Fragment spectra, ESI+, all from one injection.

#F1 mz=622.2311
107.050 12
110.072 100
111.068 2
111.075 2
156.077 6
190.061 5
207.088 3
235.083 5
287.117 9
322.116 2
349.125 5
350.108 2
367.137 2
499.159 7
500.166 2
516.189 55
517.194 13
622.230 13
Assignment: Small ions: 156.077 C6H10N3O2+, 110.072 C5H8N3+, 107.050 C7H7O+. Commonly read as 110.072 (histidine immonium), though other structures fit. Retention time: 270 s.

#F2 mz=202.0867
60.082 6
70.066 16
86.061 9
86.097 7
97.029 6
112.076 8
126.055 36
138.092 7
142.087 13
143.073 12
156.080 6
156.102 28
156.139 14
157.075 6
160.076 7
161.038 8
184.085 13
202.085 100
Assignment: Mass differences fit C2H2O to 160.076. Small ions: 160.076 C10H10NO+, 138.092 C8H12NO+, 97.029 C5H5O2+. Retention time: 268 s.

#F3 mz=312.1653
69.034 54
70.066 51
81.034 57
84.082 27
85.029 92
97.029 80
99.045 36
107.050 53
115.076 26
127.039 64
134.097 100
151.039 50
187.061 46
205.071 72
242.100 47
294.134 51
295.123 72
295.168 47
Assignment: Small ions: 115.076 C6H11O2+, 107.050 C7H7O+, 97.029 C5H5O2+, 85.029 C4H5O2+, 84.082 C5H10N+, 81.034 C5H5O+, 70.066 C4H8N+, 69.034 C4H5O+. Commonly read as 84.082 (lysine or pipecolate immonium), 70.066 (proline immonium), though other structures fit. Tentative formulas, best first: C12H26NO8+ (57% of fragment height). Retention time: 268 s.

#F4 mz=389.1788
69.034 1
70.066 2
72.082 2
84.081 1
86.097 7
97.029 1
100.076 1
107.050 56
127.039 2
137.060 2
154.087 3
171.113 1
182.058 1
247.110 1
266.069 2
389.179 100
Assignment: Small ions: 107.050 C7H7O+, 86.097 C5H12N+. Retention time: 261 s.

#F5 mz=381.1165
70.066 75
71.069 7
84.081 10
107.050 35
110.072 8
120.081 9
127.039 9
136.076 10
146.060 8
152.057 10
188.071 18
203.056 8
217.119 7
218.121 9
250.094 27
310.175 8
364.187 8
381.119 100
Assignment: Small ions: 127.039 C6H7O3+, 120.081 C8H10N+, 110.072 C5H8N3+, 107.050 C7H7O+, 84.081 C5H10N+, 70.066 C4H8N+. Commonly read as 70.066 (proline immonium), though other structures fit. Retention time: 270 s.

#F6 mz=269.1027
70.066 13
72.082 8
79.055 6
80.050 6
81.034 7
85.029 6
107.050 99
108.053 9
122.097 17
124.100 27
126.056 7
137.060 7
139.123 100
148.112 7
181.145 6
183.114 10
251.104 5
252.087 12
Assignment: Mass differences fit C6H10O5 to 107.050. Small ions: 126.056 C6H8NO2+, 122.097 C8H12N+, 107.050 C7H7O+, 85.029 C4H5O2+, 81.034 C5H5O+, 80.050 C5H6N+, 79.055 C6H7+, 72.082 C4H10N+. Retention time: 262 s.

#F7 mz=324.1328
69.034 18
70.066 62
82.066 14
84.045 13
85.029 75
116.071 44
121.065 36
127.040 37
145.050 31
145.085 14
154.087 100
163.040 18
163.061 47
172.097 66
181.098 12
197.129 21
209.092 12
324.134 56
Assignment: Small ions: 172.097 C8H14NO3+, 154.087 C8H12NO2+, 145.050 C6H9O4+, 127.040 C6H7O3+, 121.065 C8H9O+, 116.071 C5H10NO2+, 85.029 C4H5O2+, 84.045 C4H6NO+, 82.066 C5H8N+, 70.066 C4H8N+, 69.034 C4H5O+. Commonly read as 70.066 (proline immonium), though other structures fit. Retention time: 266 s.

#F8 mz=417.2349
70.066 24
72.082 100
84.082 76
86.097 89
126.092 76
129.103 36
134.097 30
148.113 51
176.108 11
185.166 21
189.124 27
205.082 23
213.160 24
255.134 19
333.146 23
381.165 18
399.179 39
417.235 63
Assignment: Small ions: 148.113 C10H14N+, 134.097 C9H12N+, 129.103 C6H13N2O+, 126.092 C7H12NO+, 86.097 C5H12N+, 84.082 C5H10N+, 72.082 C4H10N+, 70.066 C4H8N+. Commonly read as 86.097 (leucine or isoleucine immonium), 84.082 (lysine or pipecolate immonium), 70.066 (proline immonium), though other structures fit. Tentative formulas, best first: C18H33N4O7+ (78% of fragment height). Retention time: 267 s.

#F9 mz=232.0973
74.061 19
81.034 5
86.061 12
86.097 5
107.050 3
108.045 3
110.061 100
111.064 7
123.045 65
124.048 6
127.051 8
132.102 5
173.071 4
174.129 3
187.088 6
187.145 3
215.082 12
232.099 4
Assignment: Likely formula C13H13NO3 ([M+H]+, ion C13H14NO3+). Retention time: 262 s.
Peak assignments: 74.061 C3H8NO+ loss of C10H6O2; 81.034 C5H5O+ loss of C8H9NO2; 86.061 C4H8NO+ loss of C9H6O2; 110.061 C6H8NO+ loss of C7H6O2; 123.045 C7H7O2+ loss of C6H7NO; 232.099 precursor

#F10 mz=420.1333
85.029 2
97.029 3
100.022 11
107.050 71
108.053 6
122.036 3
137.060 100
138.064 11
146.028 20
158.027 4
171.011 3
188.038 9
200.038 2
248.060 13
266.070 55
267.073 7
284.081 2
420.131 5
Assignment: Likely formula C17H25NO9S ([M+H]+, ion C17H26NO9S+). Retention time: 269 s.
Peak assignments: 100.022 C4H6NS+; 107.050 C7H7O+; 137.060 C8H9O2+; 146.028 C5H8NO2S+; 188.038 C7H10NO3S+; 248.060 C9H14NO5S+ loss of C8H12O4; 266.070 C9H16NO6S+ loss of C8H10O3; 420.131 precursor

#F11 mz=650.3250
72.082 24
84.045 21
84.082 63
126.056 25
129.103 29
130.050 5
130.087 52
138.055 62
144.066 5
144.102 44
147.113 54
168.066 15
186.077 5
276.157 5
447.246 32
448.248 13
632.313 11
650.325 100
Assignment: Tentative composition C27H48N5O13+. Retention time: 267 s.
Peak assignments: 72.082 C4H10N+; 84.045 C4H6NO+; 84.082 C5H10N+; 126.056 C6H8NO2+; 129.103 C6H13N2O+; 130.050 C5H8NO3+; 130.087 C6H12NO2+; 138.055 C7H8NO2+; 144.066 C6H10NO3+; 144.102 C7H14NO2+; 147.113 C6H15N2O2+; 168.066 C8H10NO3+; 186.077 C8H12NO4+; 276.157 C11H22N3O5+; 447.246 C18H39O12+; 650.325 precursor

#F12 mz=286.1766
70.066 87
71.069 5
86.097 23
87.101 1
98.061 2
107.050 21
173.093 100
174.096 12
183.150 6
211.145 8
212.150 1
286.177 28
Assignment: Tentatively Ile-Pro-Gly, CCC(C)C(N)C(=O)N1CCCC1C(=O)NCC(=O)O or a related isomer (C13H23N3O4, [M+H]+). Likely class: Carboxylic acids and derivatives. Retention time: 261 s.
Chance of each structure for C13H23N3O4 [M+H]+: Leu-Pro-Gly, CC(C)CC(N)C(=O)N1CCCC1C(=O)NCC(=O)O (30%); Ile-Pro-Gly, CCC(C)C(N)C(=O)N1CCCC1C(=O)NCC(=O)O (10%); not listed (60%)
Peak assignments: 70.066 C4H8N+; 86.097 C5H12N+; 107.050 C7H7O+ loss of C6H17N3O3; 173.093 C7H13N2O3+ loss of C6H11NO; 183.150 C10H19N2O+ loss of C3H5NO3; 211.145 C11H19N2O2+ loss of C2H5NO2; 286.177 precursor

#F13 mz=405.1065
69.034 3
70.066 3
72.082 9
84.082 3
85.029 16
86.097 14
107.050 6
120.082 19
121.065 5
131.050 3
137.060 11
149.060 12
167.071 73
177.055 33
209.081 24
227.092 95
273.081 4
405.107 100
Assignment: Small ions: 120.082 C8H10N+, 107.050 C7H7O+, 86.097 C5H12N+, 85.029 C4H5O2+. Commonly read as 120.082 (phenylalanine immonium), though other structures fit. Retention time: 268 s.

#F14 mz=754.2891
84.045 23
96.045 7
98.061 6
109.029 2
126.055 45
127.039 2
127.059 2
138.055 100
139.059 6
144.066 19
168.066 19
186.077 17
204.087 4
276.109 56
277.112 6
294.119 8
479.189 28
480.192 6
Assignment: Tentatively CC(=O)NC1C(OC2C(CO)OC(O)C(NC(C)=O)C2OC(C)C(=O)O)OC(CO)C(OC2OC(CO)C(O)C(OC(C)C(=O)O)C2NC(C)=O)C1O or a related isomer (C30H49N3O20, [M+H-H2O]+). Likely class: Organooxygen compounds. Retention time: 266 s.
Chance of each structure for C30H49N3O20 [M+H-H2O]+: CC(=O)NC1C(OC2C(CO)OC(O)C(NC(C)=O)C2OC(C)C(=O)O)OC(CO)C(OC2OC(CO)C(O)C(OC(C)C(=O)O)C2NC(C)=O)C1O (17%); not listed (83%)
Peak assignments: 84.045 C4H6NO+; 96.045 C5H6NO+; 98.061 C5H8NO+; 126.055 C6H8NO2+; 138.055 C7H8NO2+; 144.066 C6H10NO3+; 168.066 C8H10NO3+; 186.077 C8H12NO4+; 204.087 C8H14NO5+; 276.109 C11H18NO7+; 294.119 C11H20NO8+; 479.189 C19H31N2O12+

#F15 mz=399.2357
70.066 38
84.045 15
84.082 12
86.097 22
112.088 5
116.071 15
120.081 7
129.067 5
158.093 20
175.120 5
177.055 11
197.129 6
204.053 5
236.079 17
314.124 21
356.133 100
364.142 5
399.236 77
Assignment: Ion formula C17H31N6O5+; adduct and structure open. Retention time: 266 s.

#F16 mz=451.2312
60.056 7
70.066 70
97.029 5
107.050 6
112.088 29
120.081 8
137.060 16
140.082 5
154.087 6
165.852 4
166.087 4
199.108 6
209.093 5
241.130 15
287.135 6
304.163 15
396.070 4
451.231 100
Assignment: Tentatively Arg-Phe-Glu, NC(N)=NCCCC(N)C(=O)NC(Cc1ccccc1)C(=O)NC(CCC(=O)O)C(=O)O or a related isomer (C20H30N6O6, [M+H]+). Retention time: 266 s.
Peak assignments: 70.066 C4H8N+; 97.029 C5H5O2+; 107.050 C7H7O+; 112.088 C5H10N3+; 120.081 C8H10N+; 137.060 C8H9O2+; 154.087 C8H12NO2+; 166.087 C9H12NO2+; 199.108 C9H15N2O3+; 209.093 C10H13N2O3+; 304.163 C11H22N5O5+ loss of C9H9NO; 451.231 precursor

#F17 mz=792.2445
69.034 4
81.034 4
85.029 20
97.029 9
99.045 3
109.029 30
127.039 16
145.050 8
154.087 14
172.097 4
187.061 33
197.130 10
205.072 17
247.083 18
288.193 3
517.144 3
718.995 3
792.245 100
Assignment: Tentative composition C30H47KN3O19+. This ion alone may not settle the call. Retention time: 270 s.
Peak assignments: 69.034 C4H5O+; 81.034 C5H5O+; 85.029 C4H5O2+; 97.029 C5H5O2+; 99.045 C5H7O2+; 109.029 C6H5O2+; 127.039 C6H7O3+; 145.050 C6H9O4+; 154.087 C8H12NO2+; 172.097 C8H14NO3+; 187.061 C8H11O5+; 197.130 C10H17N2O2+; 205.072 C8H13O6+; 247.083 C10H15O7+; 288.193 C13H26N3O4+; 517.144 C18H29O17+; 792.245 precursor

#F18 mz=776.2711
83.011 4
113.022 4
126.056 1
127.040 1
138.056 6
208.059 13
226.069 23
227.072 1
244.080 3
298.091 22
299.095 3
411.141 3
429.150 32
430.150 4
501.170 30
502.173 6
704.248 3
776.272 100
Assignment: Tentative composition C30H47N3NaO19+. Retention time: 269 s.
Chance of each structure for C30H47N3O19 [M+Na]+: CC(=O)NC1C(OC2C3COC(O3)C(NC(C)=O)C2OC(C)C(=O)O)OC(CO)C(OC2OC(CO)C(O)C(OC(C)C(=O)O)C2NC(C)=O)C1O (in silico) (15%); not listed (85%)
Peak assignments: 83.011 C2H4NaO2+; 113.022 C3H6NaO3+; 126.056 C6H8NO2+; 138.056 C7H8NO2+; 226.069 C8H13NNaO5+; 244.080 C5H14N3O8+; 429.150 C16H26N2NaO10+; 501.170 C15H33O18+; 776.272 precursor

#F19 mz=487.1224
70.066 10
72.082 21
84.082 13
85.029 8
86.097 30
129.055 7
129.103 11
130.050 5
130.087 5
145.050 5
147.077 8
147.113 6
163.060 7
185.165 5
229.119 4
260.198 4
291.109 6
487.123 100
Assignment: Small ions: 130.087 C6H12NO2+, 130.050 C5H8NO3+, 129.103 C6H13N2O+, 129.055 C6H9O3+, 86.097 C5H12N+, 85.029 C4H5O2+, 84.082 C5H10N+, 72.082 C4H10N+, 70.066 C4H8N+. Commonly read as 86.097 (leucine or isoleucine immonium), 84.082 (lysine or pipecolate immonium), 70.066 (proline immonium), though other structures fit. Retention time: 261 s.

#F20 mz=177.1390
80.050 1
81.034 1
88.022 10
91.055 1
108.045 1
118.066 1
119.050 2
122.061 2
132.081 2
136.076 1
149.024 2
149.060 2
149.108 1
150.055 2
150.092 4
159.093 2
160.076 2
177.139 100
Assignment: Tentative composition C11H17N2+. The call may need more than this one scan. Retention time: 268 s.

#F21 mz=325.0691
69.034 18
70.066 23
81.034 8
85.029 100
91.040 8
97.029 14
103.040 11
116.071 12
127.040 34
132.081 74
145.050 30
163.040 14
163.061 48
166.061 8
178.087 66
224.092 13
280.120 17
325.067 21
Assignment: Small ions: 132.081 C9H10N+, 127.040 C6H7O3+, 116.071 C5H10NO2+, 103.040 C4H7O3+, 97.029 C5H5O2+, 91.040 C3H7O3+, 85.029 C4H5O2+, 81.034 C5H5O+. Retention time: 262 s.

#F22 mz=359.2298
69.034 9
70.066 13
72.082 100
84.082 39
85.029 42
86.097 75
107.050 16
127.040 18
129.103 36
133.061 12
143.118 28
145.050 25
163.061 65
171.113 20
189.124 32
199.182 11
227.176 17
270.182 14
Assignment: Likely formula C16H30N4O5 ([M+H]+, ion C16H31N4O5+). A better scan would help confirm this. Retention time: 269 s.
Peak assignments: 69.034 C4H5O+; 70.066 C4H8N+; 72.082 C4H10N+; 84.082 C5H10N+; 85.029 C4H5O2+; 86.097 C5H12N+; 107.050 C7H7O+; 127.040 C6H7O3+; 129.103 C6H13N2O+; 133.061 C4H9N2O3+; 143.118 C7H15N2O+; 145.050 C6H9O4+; 163.061 C6H11O5+ loss of C10H20N4; 171.113 C8H15N2O2+ loss of C8H16N2O3; 189.124 C8H17N2O3+ loss of C8H14N2O2; 199.182 C11H23N2O+ loss of C5H8N2O4; 227.176 C12H23N2O2+ loss of C4H8N2O3; 270.182 C13H24N3O3+ loss of C3H7NO2

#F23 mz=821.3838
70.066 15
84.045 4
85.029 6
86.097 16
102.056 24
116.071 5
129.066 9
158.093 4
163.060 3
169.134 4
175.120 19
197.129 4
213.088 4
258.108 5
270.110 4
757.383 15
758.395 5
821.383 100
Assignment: Small ions: 169.134 C9H17N2O+, 158.093 C6H12N3O2+, 129.066 C5H9N2O2+, 116.071 C5H10NO2+, 102.056 C4H8NO2+, 86.097 C5H12N+, 85.029 C4H5O2+, 84.045 C4H6NO+, 70.066 C4H8N+. Commonly read as 86.097 (leucine or isoleucine immonium), 84.045 (glutamate or glutamine fragment), 70.066 (proline immonium), though other structures fit. Retention time: 267 s.

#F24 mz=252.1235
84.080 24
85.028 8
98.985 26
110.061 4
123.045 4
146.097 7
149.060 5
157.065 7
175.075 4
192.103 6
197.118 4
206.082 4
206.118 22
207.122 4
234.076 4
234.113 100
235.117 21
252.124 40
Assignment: Likely formula C13H17NO4 ([M+H]+, ion C13H18NO4+). Retention time: 261 s.
Peak assignments: 84.080 C5H10N+ loss of C8H8O4; 85.028 C4H5O2+ loss of C9H13NO2; 123.045 C7H7O2+ loss of C6H11NO2; 146.097 C10H12N+ loss of C3H6O4; 149.060 C9H9O2+ loss of C4H9NO2; 157.065 C11H9O+ loss of C2H9NO3; 192.103 C11H14NO2+ loss of C2H4O2; 206.082 C11H12NO3+ loss of C2H6O; 206.118 C12H16NO2+ loss of CH2O2; 234.113 C13H16NO3+ loss of H2O; 252.124 precursor

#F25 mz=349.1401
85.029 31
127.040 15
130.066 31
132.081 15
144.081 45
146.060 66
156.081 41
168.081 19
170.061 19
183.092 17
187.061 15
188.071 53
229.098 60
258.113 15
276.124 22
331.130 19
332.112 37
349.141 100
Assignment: Likely formula C17H20N2O6 ([M+H]+, ion C17H21N2O6+). Retention time: 261 s.
Peak assignments: 85.029 C4H5O2+; 127.040 C6H7O3+; 130.066 C9H8N+; 132.081 C9H10N+; 144.081 C10H10N+; 146.060 C9H8NO+; 156.081 C11H10N+ loss of C6H11NO6; 168.081 C12H10N+ loss of C5H11NO6; 170.061 C11H8NO+ loss of C6H13NO5; 183.092 C12H11N2+ loss of C5H10O6; 187.061 C8H11O5+ loss of C9H10N2O; 188.071 C11H10NO2+ loss of C6H11NO4; 229.098 C13H13N2O2+ loss of C4H8O4; 258.113 C15H16NO3+ loss of C2H5NO3; 276.124 C15H18NO4+ loss of C2H3NO2; 331.130 C17H19N2O5+ loss of H2O; 349.141 precursor

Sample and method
Source: Cyrtopodium glutiniferum
Mass spectrometer: Q Exactive Plus
Preparation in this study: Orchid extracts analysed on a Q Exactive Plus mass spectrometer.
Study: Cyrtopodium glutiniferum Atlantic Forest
